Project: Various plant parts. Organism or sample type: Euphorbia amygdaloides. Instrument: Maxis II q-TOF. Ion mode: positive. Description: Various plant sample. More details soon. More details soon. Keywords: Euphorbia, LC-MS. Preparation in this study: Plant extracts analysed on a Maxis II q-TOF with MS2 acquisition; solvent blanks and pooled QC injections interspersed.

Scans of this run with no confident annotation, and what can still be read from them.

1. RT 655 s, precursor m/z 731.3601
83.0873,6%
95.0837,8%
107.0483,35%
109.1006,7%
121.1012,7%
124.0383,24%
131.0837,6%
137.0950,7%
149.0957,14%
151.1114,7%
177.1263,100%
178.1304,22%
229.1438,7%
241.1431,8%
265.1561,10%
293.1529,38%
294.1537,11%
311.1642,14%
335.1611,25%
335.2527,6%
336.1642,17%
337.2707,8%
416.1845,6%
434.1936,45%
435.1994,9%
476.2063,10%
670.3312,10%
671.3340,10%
By mass alone: 151.1114 C10H15O+, 149.0957 C10H13O+, 109.1006 C8H13+.

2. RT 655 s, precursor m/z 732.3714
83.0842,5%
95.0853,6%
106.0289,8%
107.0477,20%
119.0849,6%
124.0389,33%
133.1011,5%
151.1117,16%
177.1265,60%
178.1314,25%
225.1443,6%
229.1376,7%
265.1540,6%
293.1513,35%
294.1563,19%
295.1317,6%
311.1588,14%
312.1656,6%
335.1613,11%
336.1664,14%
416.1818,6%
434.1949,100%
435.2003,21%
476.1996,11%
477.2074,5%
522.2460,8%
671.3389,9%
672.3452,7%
By mass alone: 151.1117 C10H15O+, 124.0389 C6H6NO2+, 119.0849 C9H11+.

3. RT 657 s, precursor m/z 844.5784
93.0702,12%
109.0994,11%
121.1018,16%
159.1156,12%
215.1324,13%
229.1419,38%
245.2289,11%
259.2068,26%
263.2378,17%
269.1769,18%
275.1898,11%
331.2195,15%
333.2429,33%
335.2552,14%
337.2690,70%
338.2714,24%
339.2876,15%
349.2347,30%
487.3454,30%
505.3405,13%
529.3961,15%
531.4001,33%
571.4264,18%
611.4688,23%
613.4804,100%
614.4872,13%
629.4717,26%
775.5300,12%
By mass alone: 159.1156 C12H15+.

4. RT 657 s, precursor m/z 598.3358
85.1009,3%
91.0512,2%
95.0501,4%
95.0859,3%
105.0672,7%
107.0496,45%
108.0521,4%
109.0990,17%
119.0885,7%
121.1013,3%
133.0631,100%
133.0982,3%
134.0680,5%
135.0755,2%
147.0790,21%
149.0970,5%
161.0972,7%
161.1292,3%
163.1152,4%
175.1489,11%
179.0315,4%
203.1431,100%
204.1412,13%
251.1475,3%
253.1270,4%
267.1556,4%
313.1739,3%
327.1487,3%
Tentative composition C34H48NO8+. This ion alone may not settle the call.

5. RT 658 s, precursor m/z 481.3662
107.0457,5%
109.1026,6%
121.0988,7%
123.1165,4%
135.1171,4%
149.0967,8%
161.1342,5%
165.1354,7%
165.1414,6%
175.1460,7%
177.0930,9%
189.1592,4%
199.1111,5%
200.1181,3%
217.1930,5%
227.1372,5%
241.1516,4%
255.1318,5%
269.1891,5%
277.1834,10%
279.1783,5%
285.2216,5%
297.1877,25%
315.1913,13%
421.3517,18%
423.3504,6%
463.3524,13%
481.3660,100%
Neutral losses: H2O to 463.3524. Ion formula C32H49O3+; adduct and structure open. This scan alone may not settle the call.

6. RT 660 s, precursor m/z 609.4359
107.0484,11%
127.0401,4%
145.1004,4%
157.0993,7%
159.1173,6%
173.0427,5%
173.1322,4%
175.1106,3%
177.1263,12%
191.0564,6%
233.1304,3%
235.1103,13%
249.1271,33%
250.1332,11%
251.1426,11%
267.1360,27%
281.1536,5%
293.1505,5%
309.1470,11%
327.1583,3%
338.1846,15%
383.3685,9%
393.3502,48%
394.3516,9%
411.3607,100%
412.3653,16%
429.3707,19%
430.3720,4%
Neutral losses: C6H12O6 to 429.3707. Ion C35H61O8+, likely [M+H]+ of C35H60O8; structure open.

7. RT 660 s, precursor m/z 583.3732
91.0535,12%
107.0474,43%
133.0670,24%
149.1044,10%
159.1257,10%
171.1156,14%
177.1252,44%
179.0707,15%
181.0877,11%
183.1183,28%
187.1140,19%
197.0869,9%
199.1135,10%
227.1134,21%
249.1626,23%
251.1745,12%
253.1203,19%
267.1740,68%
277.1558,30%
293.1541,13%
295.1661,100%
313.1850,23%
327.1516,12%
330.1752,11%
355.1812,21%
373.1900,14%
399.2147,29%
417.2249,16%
Tentative composition C34H51N2O6+.

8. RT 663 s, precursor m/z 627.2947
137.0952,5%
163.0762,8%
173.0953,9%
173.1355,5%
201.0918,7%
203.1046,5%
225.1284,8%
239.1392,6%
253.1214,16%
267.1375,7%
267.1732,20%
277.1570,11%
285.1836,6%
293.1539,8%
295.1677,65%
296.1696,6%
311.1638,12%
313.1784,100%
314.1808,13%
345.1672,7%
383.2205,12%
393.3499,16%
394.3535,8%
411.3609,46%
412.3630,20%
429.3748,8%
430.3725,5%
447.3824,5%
Tentative composition C38H43O8+.

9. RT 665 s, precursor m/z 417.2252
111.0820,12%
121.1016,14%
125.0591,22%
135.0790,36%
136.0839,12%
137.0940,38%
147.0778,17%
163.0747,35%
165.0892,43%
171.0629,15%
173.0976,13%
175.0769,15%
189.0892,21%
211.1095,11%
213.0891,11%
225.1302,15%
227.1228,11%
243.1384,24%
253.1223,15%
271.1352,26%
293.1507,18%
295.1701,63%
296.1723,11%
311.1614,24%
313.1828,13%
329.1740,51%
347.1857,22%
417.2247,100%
By mass alone: 125.0591 C7H9O2+.

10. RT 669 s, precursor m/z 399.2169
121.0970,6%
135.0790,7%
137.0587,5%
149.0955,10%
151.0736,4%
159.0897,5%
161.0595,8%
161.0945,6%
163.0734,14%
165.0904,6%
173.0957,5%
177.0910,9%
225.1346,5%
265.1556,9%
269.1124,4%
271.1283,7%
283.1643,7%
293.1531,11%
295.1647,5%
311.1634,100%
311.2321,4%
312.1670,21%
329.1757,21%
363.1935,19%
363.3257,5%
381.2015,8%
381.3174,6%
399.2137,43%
Neutral losses: 2 H2O to 363.1935. Tentative composition C24H31O5+.

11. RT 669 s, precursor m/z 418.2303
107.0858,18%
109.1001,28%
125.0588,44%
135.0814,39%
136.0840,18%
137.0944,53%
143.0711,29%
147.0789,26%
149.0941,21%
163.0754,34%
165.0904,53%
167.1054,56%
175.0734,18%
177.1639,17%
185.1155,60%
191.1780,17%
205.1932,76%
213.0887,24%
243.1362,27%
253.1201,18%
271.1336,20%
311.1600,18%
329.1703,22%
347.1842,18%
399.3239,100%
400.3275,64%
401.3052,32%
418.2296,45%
Tentative composition C24H33O6+. The selected precursor is its M+1 isotope peak.

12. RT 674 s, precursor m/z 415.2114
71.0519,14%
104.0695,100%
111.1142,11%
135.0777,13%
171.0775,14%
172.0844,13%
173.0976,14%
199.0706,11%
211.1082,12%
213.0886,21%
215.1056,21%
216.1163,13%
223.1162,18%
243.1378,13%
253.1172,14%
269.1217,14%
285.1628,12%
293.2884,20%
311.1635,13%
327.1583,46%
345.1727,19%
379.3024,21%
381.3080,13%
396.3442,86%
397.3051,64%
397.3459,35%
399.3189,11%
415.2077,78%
Tentative composition C24H31O6+. This scan alone may not settle the call. Some main peaks are unassigned, so the spectrum may be mixed.

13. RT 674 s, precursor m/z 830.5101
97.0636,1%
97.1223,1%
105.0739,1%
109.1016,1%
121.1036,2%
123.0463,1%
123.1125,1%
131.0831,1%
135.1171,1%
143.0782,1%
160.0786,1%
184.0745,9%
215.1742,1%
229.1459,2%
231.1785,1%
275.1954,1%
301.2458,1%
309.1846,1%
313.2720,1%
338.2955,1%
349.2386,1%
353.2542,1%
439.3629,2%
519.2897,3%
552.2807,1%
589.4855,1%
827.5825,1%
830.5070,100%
No confident match or formula.

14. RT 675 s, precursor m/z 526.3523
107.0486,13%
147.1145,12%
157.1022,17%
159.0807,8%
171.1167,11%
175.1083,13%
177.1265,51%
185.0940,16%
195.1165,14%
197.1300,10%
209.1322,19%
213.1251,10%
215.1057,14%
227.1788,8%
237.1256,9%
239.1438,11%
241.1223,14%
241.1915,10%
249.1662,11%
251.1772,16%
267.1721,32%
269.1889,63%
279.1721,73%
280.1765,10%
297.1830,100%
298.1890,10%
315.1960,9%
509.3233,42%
Neutral losses: NH3 to 509.3233. Ion C32H48NO5+, likely [M+NH4]+ of C32H44O5; structure open.

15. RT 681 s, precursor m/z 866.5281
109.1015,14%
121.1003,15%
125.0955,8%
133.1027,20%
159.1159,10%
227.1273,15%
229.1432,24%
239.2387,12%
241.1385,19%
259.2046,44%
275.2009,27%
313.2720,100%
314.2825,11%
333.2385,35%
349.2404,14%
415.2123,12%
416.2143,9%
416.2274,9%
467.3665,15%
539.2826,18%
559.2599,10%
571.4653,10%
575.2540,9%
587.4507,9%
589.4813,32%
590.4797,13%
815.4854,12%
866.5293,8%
By mass alone: 159.1159 C12H15+, 125.0955 C8H13O+.

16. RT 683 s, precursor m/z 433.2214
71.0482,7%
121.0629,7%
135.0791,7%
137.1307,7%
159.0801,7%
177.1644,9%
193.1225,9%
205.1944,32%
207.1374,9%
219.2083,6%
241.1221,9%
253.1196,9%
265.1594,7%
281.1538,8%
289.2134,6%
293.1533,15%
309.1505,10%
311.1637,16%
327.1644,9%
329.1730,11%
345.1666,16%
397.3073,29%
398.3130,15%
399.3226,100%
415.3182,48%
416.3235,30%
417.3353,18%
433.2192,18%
Tentative composition C24H33O7+. Some main peaks are unassigned, so the spectrum may be mixed.

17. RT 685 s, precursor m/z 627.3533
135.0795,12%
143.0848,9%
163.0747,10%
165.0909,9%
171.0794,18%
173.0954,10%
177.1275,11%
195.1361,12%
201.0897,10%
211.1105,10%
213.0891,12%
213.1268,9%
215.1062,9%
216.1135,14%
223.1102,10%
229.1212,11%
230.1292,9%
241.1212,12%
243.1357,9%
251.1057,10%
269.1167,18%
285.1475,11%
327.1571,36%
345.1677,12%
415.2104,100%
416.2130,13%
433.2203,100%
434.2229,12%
Tentative composition C36H51O9+. This scan alone may not settle the call.
Ranked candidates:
Sapinsignoid C, CCCCCCCCC(=O)C=CC=CC(=O)OC12CC(C)C3(O)C(C=C(CO)CC4(O)C(=O)C(C)=CC43)C1C2(C)COC(C)=O as [M+H]+ 0.21
CCCCCCCC(O)C(O)C=CC=CC(=O)OC1C(C)C2(O)C(C=C(CO)CC3(O)C(=O)C(C)=CC32)C2C(C)(C)C12OC(C)=O as [M+H-H2O]+ 0.08
other 0.71

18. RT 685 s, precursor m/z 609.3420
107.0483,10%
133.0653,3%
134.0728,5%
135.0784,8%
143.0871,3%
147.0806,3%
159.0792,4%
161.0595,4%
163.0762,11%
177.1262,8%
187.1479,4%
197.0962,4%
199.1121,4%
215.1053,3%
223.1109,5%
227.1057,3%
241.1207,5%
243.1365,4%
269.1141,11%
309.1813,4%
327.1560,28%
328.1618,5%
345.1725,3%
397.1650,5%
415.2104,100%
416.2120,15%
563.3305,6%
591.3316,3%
Tentative composition C37H45N4O4+.

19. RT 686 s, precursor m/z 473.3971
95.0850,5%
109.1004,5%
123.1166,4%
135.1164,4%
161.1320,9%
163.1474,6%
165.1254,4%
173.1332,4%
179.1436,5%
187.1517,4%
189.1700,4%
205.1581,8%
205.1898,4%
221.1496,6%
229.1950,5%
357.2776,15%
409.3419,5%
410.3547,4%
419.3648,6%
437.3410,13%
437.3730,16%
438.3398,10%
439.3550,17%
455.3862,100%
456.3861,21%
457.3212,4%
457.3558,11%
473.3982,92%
Neutral losses: H2O to 455.3862, 2 H2O to 437.3730. Ion C31H53O3+, likely [M+H]+ of C31H52O3; structure open. This scan alone may not settle the call.
